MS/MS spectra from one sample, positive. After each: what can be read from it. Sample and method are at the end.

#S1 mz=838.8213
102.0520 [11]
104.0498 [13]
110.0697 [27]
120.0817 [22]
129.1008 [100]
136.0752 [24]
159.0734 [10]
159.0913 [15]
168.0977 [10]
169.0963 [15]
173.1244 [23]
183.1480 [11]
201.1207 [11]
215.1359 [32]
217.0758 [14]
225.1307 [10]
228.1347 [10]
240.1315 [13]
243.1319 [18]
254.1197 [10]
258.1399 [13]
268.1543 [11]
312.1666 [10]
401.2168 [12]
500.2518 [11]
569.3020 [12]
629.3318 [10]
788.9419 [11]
By mass alone: 159.0913 C10H11N2+, 136.0752 C8H10NO+, 104.0498 C7H6N+. No formula scored well. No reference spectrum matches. Elutes at 395 s.

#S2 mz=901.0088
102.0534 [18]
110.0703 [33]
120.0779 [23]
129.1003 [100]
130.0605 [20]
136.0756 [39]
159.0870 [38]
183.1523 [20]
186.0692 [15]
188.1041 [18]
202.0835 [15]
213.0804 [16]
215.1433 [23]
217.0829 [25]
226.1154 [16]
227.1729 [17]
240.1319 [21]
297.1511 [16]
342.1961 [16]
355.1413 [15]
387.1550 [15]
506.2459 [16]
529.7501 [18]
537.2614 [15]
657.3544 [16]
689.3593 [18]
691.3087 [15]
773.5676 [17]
By mass alone: 136.0756 C8H10NO+, 110.0703 C5H8N3+. No formula scored well. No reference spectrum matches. Elutes at 395 s.

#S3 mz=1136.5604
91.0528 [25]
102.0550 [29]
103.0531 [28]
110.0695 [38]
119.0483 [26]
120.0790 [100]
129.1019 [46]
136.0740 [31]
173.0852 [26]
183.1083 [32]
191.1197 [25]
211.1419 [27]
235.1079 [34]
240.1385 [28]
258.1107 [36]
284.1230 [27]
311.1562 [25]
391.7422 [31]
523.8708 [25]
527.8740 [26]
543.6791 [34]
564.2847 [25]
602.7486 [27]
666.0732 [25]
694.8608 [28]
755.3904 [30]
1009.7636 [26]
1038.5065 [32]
By mass alone: 129.1019 C6H13N2O+, 103.0531 C8H7+, 102.0550 C4H8NO2+. No formula scored well. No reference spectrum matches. Elutes at 397 s.

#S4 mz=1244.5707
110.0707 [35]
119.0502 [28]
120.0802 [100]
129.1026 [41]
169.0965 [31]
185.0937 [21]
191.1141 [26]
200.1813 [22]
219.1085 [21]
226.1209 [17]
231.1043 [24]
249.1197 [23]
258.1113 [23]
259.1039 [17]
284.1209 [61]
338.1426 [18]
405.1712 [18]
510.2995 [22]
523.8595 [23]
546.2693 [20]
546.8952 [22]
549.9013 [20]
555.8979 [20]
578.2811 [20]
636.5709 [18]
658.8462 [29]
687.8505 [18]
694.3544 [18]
By mass alone: 120.0802 C8H10N+. No formula scored well. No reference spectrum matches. Elutes at 398 s.

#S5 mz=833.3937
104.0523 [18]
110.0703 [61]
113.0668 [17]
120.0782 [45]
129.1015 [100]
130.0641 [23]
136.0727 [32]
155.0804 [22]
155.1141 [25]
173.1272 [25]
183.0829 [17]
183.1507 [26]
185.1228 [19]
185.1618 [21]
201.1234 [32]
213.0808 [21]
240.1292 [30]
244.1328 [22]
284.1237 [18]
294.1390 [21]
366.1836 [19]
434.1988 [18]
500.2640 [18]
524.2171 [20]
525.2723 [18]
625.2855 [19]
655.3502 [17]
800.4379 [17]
By mass alone: 130.0641 C9H8N+, 110.0703 C5H8N3+. No formula scored well. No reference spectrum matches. Elutes at 398 s.

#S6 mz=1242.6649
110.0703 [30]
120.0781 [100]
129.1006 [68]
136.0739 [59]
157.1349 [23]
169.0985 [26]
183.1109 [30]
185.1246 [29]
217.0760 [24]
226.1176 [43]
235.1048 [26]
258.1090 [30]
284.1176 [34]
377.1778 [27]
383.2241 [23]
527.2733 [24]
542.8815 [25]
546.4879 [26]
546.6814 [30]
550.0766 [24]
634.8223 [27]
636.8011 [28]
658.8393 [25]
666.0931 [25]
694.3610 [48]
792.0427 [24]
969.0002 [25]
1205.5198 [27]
By mass alone: 110.0703 C5H8N3+. No formula scored well. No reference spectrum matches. Elutes at 398 s.

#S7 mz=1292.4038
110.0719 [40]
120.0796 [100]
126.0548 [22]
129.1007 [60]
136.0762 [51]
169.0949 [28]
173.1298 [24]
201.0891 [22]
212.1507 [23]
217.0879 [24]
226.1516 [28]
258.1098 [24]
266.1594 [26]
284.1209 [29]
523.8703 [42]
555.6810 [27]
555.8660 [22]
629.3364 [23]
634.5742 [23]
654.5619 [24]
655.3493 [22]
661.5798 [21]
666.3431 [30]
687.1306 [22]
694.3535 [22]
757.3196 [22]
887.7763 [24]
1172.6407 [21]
By mass alone: 126.0548 C6H8NO2+, 120.0796 C8H10N+. No formula scored well. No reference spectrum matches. Elutes at 400 s.

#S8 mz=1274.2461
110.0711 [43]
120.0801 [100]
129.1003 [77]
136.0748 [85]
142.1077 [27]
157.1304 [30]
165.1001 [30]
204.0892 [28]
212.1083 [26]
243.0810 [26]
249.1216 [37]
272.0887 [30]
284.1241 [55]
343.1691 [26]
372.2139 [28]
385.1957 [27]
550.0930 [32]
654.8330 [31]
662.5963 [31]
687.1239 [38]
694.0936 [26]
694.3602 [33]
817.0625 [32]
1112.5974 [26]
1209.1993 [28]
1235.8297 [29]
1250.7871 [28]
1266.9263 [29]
By mass alone: 142.1077 C5H12N5+, 120.0801 C8H10N+. No formula scored well. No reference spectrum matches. Elutes at 402 s.

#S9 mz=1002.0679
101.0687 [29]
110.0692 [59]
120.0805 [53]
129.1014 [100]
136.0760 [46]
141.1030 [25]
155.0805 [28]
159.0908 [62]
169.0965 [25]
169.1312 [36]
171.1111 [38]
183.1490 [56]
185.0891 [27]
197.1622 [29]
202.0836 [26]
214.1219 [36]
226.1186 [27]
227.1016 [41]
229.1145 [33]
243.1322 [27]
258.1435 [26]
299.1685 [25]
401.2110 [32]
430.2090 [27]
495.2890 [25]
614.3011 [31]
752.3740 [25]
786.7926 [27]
By mass alone: 159.0908 C10H11N2+, 120.0805 C8H10N+. No formula scored well. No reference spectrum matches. Elutes at 406 s.

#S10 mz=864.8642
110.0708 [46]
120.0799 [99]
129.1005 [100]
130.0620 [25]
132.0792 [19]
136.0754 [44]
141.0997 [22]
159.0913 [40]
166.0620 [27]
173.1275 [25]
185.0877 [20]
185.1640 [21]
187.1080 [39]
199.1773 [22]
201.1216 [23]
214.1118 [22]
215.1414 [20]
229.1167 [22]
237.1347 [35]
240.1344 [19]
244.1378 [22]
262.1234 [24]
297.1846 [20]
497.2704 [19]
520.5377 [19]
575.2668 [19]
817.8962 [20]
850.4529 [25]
By mass alone: 136.0754 C8H10NO+, 132.0792 C9H10N+, 120.0799 C8H10N+. No formula scored well. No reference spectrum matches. Elutes at 407 s.

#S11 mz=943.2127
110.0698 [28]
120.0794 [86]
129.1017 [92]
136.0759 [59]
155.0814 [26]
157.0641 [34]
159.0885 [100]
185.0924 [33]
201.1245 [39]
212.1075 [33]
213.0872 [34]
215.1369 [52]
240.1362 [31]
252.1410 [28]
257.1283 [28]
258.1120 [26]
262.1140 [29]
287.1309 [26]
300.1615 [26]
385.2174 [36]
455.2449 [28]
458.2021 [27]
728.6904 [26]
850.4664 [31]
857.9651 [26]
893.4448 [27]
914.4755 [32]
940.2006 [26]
By mass alone: 136.0759 C8H10NO+, 129.1017 C6H13N2O+, 120.0794 C8H10N+. No formula scored well. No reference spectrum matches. Elutes at 414 s.

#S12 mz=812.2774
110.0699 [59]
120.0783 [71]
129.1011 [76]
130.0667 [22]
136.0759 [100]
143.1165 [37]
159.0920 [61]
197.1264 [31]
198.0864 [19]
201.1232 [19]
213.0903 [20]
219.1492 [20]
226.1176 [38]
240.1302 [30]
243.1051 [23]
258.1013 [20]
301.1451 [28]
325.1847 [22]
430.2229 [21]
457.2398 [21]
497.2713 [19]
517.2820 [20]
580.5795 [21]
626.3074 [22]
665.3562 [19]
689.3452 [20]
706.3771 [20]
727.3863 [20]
By mass alone: 136.0759 C8H10NO+, 110.0699 C5H8N3+. No formula scored well. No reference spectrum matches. Elutes at 415 s.

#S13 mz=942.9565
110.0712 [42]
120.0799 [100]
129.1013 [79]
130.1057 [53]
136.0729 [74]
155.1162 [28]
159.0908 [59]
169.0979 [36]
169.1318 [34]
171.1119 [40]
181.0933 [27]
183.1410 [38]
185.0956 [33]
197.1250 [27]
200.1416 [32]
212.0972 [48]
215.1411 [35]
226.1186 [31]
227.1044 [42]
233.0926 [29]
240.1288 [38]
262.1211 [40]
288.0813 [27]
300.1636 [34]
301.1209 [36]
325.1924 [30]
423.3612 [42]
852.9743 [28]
By mass alone: 159.0908 C10H11N2+, 120.0799 C8H10N+. No formula scored well. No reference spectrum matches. Elutes at 415 s.

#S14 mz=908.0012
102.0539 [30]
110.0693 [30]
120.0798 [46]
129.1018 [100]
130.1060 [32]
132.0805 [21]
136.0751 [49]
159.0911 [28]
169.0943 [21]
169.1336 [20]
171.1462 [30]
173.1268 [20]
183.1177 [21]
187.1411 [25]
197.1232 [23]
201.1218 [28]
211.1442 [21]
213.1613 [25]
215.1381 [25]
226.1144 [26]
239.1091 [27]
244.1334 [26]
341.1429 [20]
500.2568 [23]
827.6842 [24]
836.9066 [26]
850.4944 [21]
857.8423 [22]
By mass alone: 136.0751 C8H10NO+, 129.1018 C6H13N2O+, 120.0798 C8H10N+. No formula scored well. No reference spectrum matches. Elutes at 418 s.

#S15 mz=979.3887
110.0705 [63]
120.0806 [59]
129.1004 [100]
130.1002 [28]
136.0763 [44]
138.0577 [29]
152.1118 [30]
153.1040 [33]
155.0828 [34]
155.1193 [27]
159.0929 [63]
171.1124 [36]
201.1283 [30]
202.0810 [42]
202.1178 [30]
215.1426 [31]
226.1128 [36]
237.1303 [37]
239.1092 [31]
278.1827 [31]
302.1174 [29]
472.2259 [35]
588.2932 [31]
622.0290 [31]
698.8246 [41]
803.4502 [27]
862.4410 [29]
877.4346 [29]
By mass alone: 120.0806 C8H10N+, 110.0705 C5H8N3+. No formula scored well. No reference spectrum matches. Elutes at 418 s.

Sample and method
Organism or sample type: Mus musculus
Mass spectrometer: maXis
Preparation in this study: Aqueous and organic extraction fractions; LC-MS on a Bruker maXis QTOF.
Extract: aqueous
Dataset: Mouse dataset
Keywords: Mouse
